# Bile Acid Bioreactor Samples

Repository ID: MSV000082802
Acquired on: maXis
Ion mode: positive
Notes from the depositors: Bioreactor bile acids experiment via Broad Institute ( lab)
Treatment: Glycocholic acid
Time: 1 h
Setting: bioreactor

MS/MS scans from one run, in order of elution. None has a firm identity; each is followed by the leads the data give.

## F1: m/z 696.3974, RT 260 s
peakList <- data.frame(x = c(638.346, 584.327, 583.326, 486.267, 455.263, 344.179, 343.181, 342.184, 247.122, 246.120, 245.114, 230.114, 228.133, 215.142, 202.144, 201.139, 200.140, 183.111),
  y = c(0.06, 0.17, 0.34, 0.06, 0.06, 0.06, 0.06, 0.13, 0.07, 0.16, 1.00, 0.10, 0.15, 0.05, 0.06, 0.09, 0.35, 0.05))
Formula: undetermined. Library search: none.

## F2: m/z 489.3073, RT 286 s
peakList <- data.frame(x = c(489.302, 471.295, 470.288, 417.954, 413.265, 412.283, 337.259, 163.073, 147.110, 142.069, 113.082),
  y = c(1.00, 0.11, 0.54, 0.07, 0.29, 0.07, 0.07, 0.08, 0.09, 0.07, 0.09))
[M+Na]+ of C26H43NO6; best candidate, uncertain: glycocholic acid, CC(CCC(=O)NCC(=O)O)C1CCC2C3C(O)CC4CC(O)CCC4(C)C3CC(O)C12C. What was isolated is the M+1 isotope of that ion.

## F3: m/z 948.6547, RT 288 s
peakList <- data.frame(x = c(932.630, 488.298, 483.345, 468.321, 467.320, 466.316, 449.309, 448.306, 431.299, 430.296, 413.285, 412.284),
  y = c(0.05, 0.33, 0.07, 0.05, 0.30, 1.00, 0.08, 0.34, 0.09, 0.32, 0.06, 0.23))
[2M+NH4]+ of C26H43NO6; a weak lead is glycocholic acid, CC(CCC(=O)NCC(=O)O)C1CCC2C3C(O)CC4CC(O)CCC4(C)C3CC(O)C12C or something close to it. Another ion of the same compound would help confirm this.
